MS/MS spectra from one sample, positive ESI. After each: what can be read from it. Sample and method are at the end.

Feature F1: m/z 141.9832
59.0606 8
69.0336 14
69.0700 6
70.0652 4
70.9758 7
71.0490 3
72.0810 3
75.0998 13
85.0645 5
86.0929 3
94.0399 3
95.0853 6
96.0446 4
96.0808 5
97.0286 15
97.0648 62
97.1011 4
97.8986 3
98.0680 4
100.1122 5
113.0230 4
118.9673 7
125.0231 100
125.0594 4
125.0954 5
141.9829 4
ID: Likely copper adduct ion: CuC6H7+. This scan alone may not settle the call. Confidence 0.79. RT 7.2 min.

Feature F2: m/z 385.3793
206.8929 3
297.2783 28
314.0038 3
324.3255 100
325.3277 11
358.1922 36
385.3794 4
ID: Tentative composition C23H49N2O2+. Confidence 0.72. RT 7.2 min.
Assigned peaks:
  297.2783 C19H37O2+ loss of C4H12N2
  324.3255 C21H42NO+ loss of C2H7NO
  385.3794 C23H49N2O2+ precursor
Candidates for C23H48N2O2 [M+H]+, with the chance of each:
  N,N-dimethyl-3-(octadecanoylamino)propan-1-amine oxide, CCCCCCCCCCCCCCCCCC(=O)NCCC[N+](C)(C)[O-], p=0.49
  none of these, p=0.51

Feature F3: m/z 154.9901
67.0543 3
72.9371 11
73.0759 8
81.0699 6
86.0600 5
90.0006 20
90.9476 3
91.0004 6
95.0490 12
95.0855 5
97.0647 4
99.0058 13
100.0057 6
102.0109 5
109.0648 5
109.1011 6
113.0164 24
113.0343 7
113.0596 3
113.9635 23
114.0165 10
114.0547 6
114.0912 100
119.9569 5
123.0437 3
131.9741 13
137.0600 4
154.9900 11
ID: Reads as inorganic or metal-containing ion. This scan alone may not settle the call. Confidence 0.78. RT 7.2 min.

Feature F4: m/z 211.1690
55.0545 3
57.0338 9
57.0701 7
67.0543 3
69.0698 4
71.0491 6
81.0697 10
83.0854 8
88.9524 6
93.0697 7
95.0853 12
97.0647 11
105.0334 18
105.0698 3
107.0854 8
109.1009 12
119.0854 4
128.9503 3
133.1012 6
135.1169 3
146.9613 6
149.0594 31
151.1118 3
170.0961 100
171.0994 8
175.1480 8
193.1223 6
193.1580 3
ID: Likely formula C13H22O2 ([M+H]+, ion C13H23O2+). Some main peaks are unassigned, so the spectrum may be mixed. RT 7.1 min.

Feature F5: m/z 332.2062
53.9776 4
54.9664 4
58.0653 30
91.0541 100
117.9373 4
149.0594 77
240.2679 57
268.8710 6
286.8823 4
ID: Tentative composition C16H30NO6+. This spectrum alone may not be enough to confirm it. Confidence 0.76. RT 7.2 min.
Assigned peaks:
  58.0653 C3H8N+
  91.0541 C7H7+
  149.0594 C9H9O2+ loss of C7H21NO4

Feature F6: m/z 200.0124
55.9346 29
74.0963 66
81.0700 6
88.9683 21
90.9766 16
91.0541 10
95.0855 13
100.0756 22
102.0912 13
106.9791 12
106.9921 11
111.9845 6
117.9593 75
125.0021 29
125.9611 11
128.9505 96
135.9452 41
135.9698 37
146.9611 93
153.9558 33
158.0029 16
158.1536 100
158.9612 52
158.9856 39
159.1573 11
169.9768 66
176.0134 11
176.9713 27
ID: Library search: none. No formula scored well. Neutral losses: C2H2O to 158.0029. By mass alone: 91.0541 C7H7+. RT 7.2 min.

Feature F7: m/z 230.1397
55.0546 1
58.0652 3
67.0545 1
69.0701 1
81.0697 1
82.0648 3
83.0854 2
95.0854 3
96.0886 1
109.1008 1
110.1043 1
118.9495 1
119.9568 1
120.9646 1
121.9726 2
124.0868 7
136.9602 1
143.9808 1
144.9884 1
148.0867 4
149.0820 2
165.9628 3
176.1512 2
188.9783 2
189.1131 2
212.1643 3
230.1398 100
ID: Tentative composition C12H16N5+. Confidence 0.57. RT 7.2 min.
Assigned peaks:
  55.0546 C4H7+ loss of C8H9N5
  58.0652 C3H8N+ loss of C9H8N4
  67.0545 C5H7+ loss of C7H9N5
  69.0701 C5H9+ loss of C7H7N5
  81.0697 C6H9+ loss of C6H7N5
  82.0648 C5H8N+ loss of C7H8N4
  83.0854 C6H11+ loss of C6H5N5
  95.0854 C7H11+ loss of C5H5N5
  109.1008 C8H13+ loss of C4H3N5
  124.0868 C6H10N3+ loss of C6H6N2
  148.0867 C8H10N3+ loss of C4H6N2
  149.0820 C7H9N4+ loss of C5H7N
  189.1131 C10H13N4+ loss of C2H3N
  230.1398 C12H16N5+ precursor

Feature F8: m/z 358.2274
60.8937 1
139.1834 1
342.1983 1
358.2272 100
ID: Composition C24H28N3+; not identified further. This scan alone may not settle the call. RT 7.2 min.

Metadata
Instrument: Q Exactive
Method: C18 positive ESI Q Exactive Plus
Run type: blank
Title: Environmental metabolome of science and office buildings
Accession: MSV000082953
